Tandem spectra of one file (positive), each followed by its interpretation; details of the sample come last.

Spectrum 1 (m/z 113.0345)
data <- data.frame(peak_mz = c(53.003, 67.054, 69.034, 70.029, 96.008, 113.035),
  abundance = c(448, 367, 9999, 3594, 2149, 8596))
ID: Ion formula C4H5N2O2+; adduct and structure open. RT 0.7 min.

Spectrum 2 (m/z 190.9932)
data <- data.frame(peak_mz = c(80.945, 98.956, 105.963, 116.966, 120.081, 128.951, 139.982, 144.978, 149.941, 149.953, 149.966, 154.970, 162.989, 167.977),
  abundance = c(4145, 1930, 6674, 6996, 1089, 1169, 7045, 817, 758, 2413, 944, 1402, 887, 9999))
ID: Likely inorganic or metal-containing ion. Confidence 0.80. RT 0.7 min.

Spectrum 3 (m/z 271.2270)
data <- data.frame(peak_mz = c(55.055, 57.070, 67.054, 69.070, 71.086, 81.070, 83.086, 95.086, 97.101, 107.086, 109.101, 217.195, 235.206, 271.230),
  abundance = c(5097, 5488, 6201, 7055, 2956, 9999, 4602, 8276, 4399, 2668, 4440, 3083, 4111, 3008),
  ann = c("C4H7+", "C4H9+", "C5H7+", "C5H9+", "C5H11+", "C6H9+ loss of C10H22O3", "C6H11+ loss of C10H20O3", "C7H11+ loss of C9H20O3", "C7H13+ loss of C9H18O3", "C8H11+ loss of C8H20O3", "C8H13+ loss of C8H18O3", "C16H25+ loss of 3 H2O", "C16H27O+ loss of 2 H2O", "C16H31O3+ (precursor)"))
ID: Ion formula C16H31O3+; adduct and structure open. Confidence 1.00. RT 0.6 min.

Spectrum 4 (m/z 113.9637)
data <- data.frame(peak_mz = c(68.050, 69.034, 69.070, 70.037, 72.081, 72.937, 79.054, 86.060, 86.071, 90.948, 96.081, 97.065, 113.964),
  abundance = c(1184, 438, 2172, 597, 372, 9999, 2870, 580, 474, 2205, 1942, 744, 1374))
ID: Reads as iron adduct ion (FeC2H4NO+). Confidence 0.97. RT 0.7 min.

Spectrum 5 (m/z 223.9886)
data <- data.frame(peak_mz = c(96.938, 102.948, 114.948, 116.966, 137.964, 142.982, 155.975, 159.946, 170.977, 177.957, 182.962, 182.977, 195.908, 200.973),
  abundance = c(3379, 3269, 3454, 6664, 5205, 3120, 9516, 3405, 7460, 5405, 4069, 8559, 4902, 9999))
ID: Likely inorganic or metal-containing ion. Confidence 0.80. RT 0.6 min.

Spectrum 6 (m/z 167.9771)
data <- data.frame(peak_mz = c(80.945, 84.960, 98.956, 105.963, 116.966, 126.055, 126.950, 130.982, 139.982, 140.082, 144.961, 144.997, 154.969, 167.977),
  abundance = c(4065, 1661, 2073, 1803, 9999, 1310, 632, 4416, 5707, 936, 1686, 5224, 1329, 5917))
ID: Likely inorganic or metal-containing ion. Confidence 0.80. RT 0.8 min.

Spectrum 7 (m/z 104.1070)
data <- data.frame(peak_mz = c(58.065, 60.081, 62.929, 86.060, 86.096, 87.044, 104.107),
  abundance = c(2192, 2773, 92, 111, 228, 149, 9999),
  ann = c("C3H8N+ dimethyliminium", "C3H10N+ protonated trimethylamine", NA, NA, "C5H12N+ loss of H2O", NA, "C5H14NO+ (precursor)"))
ID: [M]+ of C5H14NO, probably Choline, C[N+](C)(C)CCO. Confidence 0.79. RT 0.8 min.
Structure candidates for C5H14NO [M]+, most likely first: 0.79 Choline, C[N+](C)(C)CCO; 0.21 something else

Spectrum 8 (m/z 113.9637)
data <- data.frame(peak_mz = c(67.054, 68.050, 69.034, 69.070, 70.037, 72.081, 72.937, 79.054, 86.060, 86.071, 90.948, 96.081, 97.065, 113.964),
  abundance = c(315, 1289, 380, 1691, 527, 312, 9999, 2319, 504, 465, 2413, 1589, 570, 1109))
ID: Reads as iron adduct ion (FeC2H4NO+). Confidence 0.97. RT 0.6 min.

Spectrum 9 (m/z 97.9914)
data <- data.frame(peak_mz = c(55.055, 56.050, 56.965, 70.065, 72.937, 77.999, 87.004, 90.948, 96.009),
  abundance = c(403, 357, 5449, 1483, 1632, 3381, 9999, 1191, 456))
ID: Reads as magnesium adduct ion (MgC2H4NS+). Confidence 0.91. RT 0.6 min.

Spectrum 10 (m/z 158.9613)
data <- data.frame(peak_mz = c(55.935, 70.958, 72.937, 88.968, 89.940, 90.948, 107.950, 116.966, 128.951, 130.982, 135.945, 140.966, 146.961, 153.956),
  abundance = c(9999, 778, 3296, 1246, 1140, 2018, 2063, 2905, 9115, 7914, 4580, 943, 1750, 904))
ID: Likely inorganic or metal-containing ion. Confidence 0.80. RT 0.6 min.

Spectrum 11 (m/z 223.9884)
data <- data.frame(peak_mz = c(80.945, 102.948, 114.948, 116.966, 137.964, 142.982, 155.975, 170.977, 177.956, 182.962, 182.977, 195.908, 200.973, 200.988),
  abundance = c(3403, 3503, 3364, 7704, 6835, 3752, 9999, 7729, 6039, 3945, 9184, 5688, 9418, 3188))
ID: Likely inorganic or metal-containing ion. Confidence 0.80. RT 0.8 min.

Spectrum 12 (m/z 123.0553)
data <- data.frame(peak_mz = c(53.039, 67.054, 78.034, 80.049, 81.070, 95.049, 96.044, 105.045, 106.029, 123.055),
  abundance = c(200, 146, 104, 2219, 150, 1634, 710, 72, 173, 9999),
  ann = c("C4H5+ loss of C2H2N2O", "C5H7+ loss of CN2O", "C5H4N+ loss of CH3NO", "C5H6N+ loss of HNCO", NA, NA, "C5H6NO+ loss of HCN", NA, "C6H4NO+ loss of NH3", "C6H7N2O+ (precursor)"))
ID: [M+H]+ of C6H6N2O; a weak lead is Nicotinamide, NC(=O)c1cccnc1 or something close to it. Confidence 0.67. RT 0.6 min.
Structure candidates for C6H6N2O [M+H]+, most likely first: 0.41 Nicotinamide, NC(=O)c1cccnc1; 0.59 something else

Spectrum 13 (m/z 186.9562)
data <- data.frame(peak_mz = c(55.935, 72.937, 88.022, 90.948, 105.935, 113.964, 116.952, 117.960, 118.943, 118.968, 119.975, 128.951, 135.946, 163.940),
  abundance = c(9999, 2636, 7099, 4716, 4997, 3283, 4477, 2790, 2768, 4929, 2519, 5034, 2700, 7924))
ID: Likely inorganic or metal-containing ion. Confidence 0.80. RT 0.8 min.

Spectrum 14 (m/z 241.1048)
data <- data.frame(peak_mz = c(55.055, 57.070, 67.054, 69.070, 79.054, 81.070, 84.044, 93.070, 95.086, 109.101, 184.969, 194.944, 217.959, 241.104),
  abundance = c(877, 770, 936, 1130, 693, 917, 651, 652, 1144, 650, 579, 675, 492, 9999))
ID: Fragments with one fitting formula: 109.101 C8H13+, 95.086 C7H11+, 84.044 C4H6NO+, 81.070 C6H9+, 79.054 C6H7+, 69.070 C5H9+, 67.054 C5H7+, 57.070 C4H9+, 55.055 C4H7+. RT 0.6 min.

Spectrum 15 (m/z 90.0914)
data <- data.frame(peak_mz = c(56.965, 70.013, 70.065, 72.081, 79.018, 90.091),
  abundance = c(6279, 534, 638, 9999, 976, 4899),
  ann = c(NA, NA, NA, "C4H10N+ loss of H2O", NA, "C4H12NO+ (precursor)"))
ID: [M+H]+ of C4H11NO; a weak lead is Dimethylethanolamine, CN(C)CCO or something close to it. Confidence 0.51. RT 0.8 min.
Structure candidates for C4H11NO [M+H]+, most likely first: 0.49 Dimethylethanolamine, CN(C)CCO; 0.51 something else

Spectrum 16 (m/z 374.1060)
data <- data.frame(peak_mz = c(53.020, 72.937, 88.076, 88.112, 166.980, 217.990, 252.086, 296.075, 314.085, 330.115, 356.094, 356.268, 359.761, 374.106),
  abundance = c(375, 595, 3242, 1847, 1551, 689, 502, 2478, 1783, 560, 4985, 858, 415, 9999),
  ann = c(NA, NA, "C4H10NO+", "C5H14N+", "CH4NaO8+", "C4H5NNaO8+ loss of C9H16O2", NA, "C11H15NNaO7+ loss of C2H6O3", "C11H17NNaO8+ loss of C2H4O2", NA, "C13H19NNaO9+ loss of H2O", NA, NA, "C13H21NNaO10+ (precursor)"))
ID: Likely formula C13H21NO10 ([M+Na]+, ion C13H21NNaO10+). Confidence 0.81. RT 0.6 min.
Structure candidates for C13H21NO10 [M+Na]+, most likely first: 0.25 N-Acetyl-9-O-acetylneuraminic acid, CC(=O)NC1C(O)CC(O)(C(=O)O)OC1C(O)C(O)COC(C)=O; 0.20 CC(=O)NC1C(OC(C)=O)CC(O)(C(=O)O)OC1C(O)C(O)CO; 0.12 7-O-Acetyl-N-acetylneuraminic acid, CC(=O)NC1C(O)CC(O)(C(=O)O)OC1C(OC(C)=O)C(O)CO; 0.06 CC(=O)NC1C(O)CC(O)(C(=O)O)OC1C(O)C(CO)OC(C)=O; 0.37 something else

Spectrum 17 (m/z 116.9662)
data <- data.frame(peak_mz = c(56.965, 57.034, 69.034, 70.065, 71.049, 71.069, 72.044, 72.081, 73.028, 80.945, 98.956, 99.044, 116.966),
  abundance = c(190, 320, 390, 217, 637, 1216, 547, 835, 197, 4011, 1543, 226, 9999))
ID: Losses from the precursor: H2O to 98.956, 2 H2O to 80.945. RT 0.7 min.

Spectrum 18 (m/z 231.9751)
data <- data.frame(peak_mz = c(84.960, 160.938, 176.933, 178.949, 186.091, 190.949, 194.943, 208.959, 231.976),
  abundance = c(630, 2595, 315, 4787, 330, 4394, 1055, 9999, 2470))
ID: Likely inorganic or metal-containing ion. Confidence 0.80. RT 0.7 min.

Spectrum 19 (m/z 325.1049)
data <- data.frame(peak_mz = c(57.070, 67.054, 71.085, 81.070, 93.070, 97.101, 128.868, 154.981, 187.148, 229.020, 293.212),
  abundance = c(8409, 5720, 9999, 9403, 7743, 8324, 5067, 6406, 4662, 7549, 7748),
  ann = c("C4H9+", "C5H7+", "C5H11+", "C6H9+", "C7H9+", "C7H13+", NA, NA, NA, NA, NA))
ID: Ion formula probably C14H22KO6+. Another ion of the same compound would help confirm this. Confidence 0.52. RT 0.8 min.

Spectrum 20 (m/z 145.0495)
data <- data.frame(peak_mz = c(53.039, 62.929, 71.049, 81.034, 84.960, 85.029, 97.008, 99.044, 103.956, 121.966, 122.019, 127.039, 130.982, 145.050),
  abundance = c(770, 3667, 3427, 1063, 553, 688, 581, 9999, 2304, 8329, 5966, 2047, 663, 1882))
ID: Ion formula C6H9O4+; adduct and structure open. Much of the strong signal is not assigned to this ion. RT 0.6 min.

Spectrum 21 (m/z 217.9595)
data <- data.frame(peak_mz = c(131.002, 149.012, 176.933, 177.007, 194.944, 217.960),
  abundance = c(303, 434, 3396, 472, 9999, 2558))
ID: Reads as salt cluster ion (C4H7NO3NaK2+). Confidence 0.97. RT 0.8 min.

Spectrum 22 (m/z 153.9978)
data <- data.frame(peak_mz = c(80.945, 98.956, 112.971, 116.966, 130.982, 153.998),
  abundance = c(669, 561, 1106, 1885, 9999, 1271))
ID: Likely inorganic or metal-containing ion. Confidence 0.80. RT 0.6 min.

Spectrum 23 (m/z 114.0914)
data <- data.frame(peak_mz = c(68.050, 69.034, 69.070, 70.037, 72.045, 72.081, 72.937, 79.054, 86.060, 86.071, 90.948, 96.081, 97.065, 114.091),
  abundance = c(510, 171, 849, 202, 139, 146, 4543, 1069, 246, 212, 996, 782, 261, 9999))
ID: Likely formula C6H11NO ([M+H]+, ion C6H12NO+). RT 0.6 min.

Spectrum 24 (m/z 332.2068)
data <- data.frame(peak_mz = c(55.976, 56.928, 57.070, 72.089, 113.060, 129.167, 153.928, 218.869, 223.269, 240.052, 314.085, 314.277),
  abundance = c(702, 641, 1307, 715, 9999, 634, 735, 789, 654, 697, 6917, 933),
  ann = c(NA, NA, "C4H9+", NA, "C6H9O2+", NA, NA, NA, NA, NA, NA, NA))
ID: Ion formula probably C16H30NO6+. This scan alone may not settle the call. Confidence 0.80. RT 0.6 min.

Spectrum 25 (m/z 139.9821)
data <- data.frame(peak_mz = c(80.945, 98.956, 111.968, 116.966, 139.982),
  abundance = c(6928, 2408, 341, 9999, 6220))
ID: Likely inorganic or metal-containing ion. Confidence 0.80. RT 0.8 min.

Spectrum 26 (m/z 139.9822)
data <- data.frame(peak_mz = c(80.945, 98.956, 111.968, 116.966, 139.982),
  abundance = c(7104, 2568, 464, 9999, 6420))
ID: Likely inorganic or metal-containing ion. Confidence 0.80. RT 0.6 min.

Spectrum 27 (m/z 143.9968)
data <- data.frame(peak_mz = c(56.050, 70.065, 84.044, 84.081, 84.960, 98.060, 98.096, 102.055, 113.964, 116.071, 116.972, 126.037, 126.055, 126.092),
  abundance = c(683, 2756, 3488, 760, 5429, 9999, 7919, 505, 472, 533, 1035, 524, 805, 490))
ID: Unassigned. RT 0.8 min.

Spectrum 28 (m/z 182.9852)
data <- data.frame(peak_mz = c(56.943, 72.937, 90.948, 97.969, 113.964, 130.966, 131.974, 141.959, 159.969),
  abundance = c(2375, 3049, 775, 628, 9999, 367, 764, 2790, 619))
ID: Likely inorganic or metal-containing ion. Confidence 0.80. RT 0.6 min.

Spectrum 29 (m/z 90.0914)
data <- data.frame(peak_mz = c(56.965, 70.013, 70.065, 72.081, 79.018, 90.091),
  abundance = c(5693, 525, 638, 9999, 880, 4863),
  ann = c(NA, NA, NA, "C4H10N+ loss of H2O", NA, "C4H12NO+ (precursor)"))
ID: [M+H]+ of C4H11NO; a weak lead is Dimethylethanolamine, CN(C)CCO or something close to it. Confidence 0.51. RT 0.6 min.
Structure candidates for C4H11NO [M+H]+, most likely first: 0.49 Dimethylethanolamine, CN(C)CCO; 0.51 something else

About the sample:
Instrument: Q Exactive
Study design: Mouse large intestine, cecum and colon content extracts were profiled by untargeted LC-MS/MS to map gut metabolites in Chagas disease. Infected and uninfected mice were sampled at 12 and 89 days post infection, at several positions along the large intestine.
Run type: blank
Method: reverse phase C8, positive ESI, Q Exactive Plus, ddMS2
Study: Mice GIMap Large-Intestine Positive
